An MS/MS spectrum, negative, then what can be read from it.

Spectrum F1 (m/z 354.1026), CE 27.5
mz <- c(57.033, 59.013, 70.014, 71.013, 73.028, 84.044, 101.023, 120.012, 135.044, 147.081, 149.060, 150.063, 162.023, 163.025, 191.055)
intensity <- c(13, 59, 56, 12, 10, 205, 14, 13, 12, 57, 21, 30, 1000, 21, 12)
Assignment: No formula scored well. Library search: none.

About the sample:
Source given for the study: Michelia maudiae
Mass spectrometer: Q Exactive
Title: Reference metabolome of Michelia maudiae, several tissues, redundant spectra removed
